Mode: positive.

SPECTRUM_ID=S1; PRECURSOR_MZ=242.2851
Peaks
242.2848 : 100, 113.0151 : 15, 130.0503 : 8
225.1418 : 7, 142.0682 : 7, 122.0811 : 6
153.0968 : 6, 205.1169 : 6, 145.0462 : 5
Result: Tentative composition C16H36N+. Retention 8.4 min.

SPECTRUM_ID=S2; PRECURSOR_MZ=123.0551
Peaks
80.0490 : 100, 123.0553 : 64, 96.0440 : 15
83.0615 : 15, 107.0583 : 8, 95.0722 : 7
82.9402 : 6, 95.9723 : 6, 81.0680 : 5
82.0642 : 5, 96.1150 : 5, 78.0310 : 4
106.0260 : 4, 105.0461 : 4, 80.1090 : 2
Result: [M+H]+ of C6H6N2O, probably Nicotinamide, NC(=O)c1cccnc1. Likely class: Pyridines and derivatives. This scan alone may not settle the call. Estimated probability 0.83. Retention 8.3 min.
Fragment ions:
  80.0490 C5H6N+ loss of HNCO
  96.0440 C5H6NO+ loss of HCN
  123.0553 precursor
Chance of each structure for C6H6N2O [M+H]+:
  Nicotinamide, NC(=O)c1cccnc1 83%
  Isonicotinamide, NC(=O)c1ccncc1 5%
  not listed 12%

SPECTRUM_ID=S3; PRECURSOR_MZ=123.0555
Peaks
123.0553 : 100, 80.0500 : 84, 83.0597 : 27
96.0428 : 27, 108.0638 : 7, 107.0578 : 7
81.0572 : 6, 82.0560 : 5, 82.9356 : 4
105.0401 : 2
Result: [M+H]+ of C6H6N2O, probably Nicotinamide, NC(=O)c1cccnc1. Likely class: Pyridines and derivatives. This scan alone may not settle the call. Estimated probability 0.83. Retention 7.7 min.
Fragment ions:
  80.0500 C5H6N+ loss of HNCO
  96.0428 C5H6NO+ loss of HCN
  123.0553 precursor
Chance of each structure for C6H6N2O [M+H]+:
  Nicotinamide, NC(=O)c1cccnc1 83%
  not listed 17%

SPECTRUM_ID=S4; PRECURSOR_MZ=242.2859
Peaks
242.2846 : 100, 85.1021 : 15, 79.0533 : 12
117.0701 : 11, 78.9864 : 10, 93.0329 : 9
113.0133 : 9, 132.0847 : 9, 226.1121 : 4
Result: Tentative composition C16H36N+. This scan alone may not settle the call. Retention 8.1 min.

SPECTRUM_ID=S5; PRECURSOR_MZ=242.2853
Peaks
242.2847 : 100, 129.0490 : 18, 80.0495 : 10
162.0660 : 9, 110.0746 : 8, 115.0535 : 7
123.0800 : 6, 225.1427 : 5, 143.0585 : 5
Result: The ion is C16H36N+. This scan alone may not settle the call. Retention 8.1 min.

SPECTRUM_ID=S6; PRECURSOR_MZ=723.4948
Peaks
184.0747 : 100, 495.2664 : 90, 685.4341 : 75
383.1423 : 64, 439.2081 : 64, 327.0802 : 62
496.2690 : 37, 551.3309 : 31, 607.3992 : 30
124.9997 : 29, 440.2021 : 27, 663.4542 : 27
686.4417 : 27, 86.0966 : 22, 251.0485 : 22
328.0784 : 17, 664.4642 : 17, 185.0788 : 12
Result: A weak lead: PC 29:1;O2, C37H72NO10P, [M+H]+. The selected precursor is its M+1 isotope peak. Estimated probability 0.53. Retention 7.3 min.

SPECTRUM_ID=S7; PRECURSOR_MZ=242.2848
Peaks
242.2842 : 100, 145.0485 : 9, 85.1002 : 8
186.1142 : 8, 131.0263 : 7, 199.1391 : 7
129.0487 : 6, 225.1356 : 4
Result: Tentative composition C16H36N+. Retention 7.6 min.

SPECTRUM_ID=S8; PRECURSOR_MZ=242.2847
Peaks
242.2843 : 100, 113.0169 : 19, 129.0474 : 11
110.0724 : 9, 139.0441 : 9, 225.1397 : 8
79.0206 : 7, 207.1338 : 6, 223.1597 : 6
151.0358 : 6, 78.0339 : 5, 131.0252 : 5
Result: Tentative composition C16H36N+. Retention 7.8 min.

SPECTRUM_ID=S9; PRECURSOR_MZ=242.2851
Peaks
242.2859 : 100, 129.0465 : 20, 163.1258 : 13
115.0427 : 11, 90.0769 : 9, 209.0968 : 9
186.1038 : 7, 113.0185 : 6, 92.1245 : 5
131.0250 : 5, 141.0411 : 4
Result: Tentative composition C16H36N+. This scan alone may not settle the call. Retention 7.7 min.

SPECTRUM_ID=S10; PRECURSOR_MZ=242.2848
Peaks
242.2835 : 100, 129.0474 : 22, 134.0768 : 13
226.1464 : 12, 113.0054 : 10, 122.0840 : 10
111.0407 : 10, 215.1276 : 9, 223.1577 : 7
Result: Tentative composition C16H36N+. Retention 7.9 min.

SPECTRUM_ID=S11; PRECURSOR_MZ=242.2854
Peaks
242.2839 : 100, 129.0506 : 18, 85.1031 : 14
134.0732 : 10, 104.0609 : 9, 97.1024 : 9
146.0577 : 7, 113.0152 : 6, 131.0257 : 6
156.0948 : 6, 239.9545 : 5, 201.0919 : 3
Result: The ion is C16H36N+. This scan alone may not settle the call. Retention 7.5 min.

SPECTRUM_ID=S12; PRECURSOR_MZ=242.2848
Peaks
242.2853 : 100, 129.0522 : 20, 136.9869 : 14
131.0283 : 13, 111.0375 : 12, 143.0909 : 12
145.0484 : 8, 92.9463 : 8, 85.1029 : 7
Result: Tentative composition C16H36N+. Retention 8.2 min.

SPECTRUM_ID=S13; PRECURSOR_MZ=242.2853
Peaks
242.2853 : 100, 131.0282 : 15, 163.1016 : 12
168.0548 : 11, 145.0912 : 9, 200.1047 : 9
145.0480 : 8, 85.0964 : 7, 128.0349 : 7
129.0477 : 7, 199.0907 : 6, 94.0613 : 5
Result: The ion is C16H36N+. This scan alone may not settle the call. Retention 7.6 min.

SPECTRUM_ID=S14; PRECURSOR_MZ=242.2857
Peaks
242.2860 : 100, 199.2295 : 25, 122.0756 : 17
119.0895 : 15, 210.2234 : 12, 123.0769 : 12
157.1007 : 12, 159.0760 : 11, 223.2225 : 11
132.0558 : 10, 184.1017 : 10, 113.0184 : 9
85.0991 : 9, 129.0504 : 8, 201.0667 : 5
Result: The ion is C16H36N+. This scan alone may not settle the call. Retention 8.2 min.

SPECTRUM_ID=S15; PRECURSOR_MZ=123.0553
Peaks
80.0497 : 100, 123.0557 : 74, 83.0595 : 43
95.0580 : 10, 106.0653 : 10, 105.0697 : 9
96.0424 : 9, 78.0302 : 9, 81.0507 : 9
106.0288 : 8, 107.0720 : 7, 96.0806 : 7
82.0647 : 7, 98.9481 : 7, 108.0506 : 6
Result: [M+H]+ of C6H6N2O, probably Nicotinamide, NC(=O)c1cccnc1. Likely class: Pyridines and derivatives. This scan alone may not settle the call. Estimated probability 0.83. Retention 8.3 min.
Fragment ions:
  80.0497 C5H6N+ loss of HNCO
  106.0288 C6H4NO+ loss of NH3
  123.0557 precursor
Chance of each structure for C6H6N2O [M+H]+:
  Nicotinamide, NC(=O)c1cccnc1 83%
  Isonicotinamide, NC(=O)c1ccncc1 5%
  not listed 12%

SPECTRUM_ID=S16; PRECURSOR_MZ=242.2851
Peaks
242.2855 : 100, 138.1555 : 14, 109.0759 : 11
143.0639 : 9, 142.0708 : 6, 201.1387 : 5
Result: Tentative composition C16H36N+. Retention 8.2 min.

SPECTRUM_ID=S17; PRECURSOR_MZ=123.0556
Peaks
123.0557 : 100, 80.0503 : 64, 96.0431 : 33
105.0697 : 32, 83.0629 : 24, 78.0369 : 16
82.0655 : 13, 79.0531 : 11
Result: Tentatively Nicotinamide, NC(=O)c1cccnc1 (C6H6N2O, [M+H]+). This scan alone may not settle the call. Estimated probability 0.57. Retention 7.7 min.
Fragment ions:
  80.0503 C5H6N+ loss of HNCO
  96.0431 C5H6NO+ loss of HCN
  123.0557 precursor
Chance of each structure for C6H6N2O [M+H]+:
  Nicotinamide, NC(=O)c1cccnc1 57%
  2H-pyrrolo[1,2-e][1,2,5]oxadiazine, C1=Cn2cccc2ON1 4%
  Isonicotinamide, NC(=O)c1ccncc1 4%
  not listed 35%

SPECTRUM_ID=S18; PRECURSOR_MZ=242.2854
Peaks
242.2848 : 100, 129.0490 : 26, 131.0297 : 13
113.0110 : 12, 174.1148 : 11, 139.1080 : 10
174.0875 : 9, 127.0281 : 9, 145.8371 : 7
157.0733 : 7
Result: Tentative composition C16H36N+. This scan alone may not settle the call. Retention 7.6 min.

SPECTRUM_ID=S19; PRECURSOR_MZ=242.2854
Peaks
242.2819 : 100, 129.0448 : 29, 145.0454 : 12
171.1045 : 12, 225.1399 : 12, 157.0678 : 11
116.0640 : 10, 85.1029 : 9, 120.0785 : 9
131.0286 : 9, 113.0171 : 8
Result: Tentative composition C16H36N+. This scan alone may not settle the call. Retention 8.4 min.

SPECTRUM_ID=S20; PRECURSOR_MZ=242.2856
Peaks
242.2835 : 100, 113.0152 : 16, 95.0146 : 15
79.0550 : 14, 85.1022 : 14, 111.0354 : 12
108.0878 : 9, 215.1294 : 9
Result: Tentative composition C16H36N+. This scan alone may not settle the call. Retention 8.0 min.

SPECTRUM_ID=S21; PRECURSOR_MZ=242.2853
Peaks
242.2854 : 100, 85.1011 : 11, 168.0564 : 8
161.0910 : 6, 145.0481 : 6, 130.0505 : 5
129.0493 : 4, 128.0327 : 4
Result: Tentative composition C16H36N+. Retention 8.0 min.

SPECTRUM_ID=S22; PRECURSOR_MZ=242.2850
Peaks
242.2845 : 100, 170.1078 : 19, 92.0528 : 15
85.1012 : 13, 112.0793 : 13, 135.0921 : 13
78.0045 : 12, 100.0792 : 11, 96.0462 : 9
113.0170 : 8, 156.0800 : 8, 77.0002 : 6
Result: Tentative composition C16H36N+. Retention 8.1 min.

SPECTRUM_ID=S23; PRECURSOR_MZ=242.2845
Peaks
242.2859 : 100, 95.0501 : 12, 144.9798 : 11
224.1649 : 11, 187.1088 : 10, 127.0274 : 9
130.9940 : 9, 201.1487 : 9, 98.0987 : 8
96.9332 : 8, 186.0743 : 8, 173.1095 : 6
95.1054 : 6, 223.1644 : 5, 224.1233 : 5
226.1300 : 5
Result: Tentative composition C16H36N+. Retention 8.1 min.

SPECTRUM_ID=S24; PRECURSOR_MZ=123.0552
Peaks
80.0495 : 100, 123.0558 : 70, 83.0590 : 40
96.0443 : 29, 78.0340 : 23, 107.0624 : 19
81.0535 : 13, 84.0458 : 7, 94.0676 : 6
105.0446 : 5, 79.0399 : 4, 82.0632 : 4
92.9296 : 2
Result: [M+H]+ of C6H6N2O, probably Nicotinamide, NC(=O)c1cccnc1. Likely class: Pyridines and derivatives. Estimated probability 0.87. Retention 8.2 min.
Fragment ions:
  78.0340 C5H4N+ loss of CH3NO
  80.0495 C5H6N+ loss of HNCO
  96.0443 C5H6NO+ loss of HCN
  105.0446 C6H5N2+ loss of H2O
  123.0558 precursor
Chance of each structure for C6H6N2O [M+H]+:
  Nicotinamide, NC(=O)c1cccnc1 87%
  Isonicotinamide, NC(=O)c1ccncc1 6%
  not listed 7%

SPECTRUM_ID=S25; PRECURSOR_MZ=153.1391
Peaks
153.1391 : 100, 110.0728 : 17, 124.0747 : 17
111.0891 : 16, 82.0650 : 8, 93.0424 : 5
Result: Tentative composition C9H17N2+. This scan alone may not settle the call. Retention 7.7 min.

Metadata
Species: Mus musculus
Instrument: maXis
Health: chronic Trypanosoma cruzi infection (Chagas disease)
Material: heart tissue
Dataset: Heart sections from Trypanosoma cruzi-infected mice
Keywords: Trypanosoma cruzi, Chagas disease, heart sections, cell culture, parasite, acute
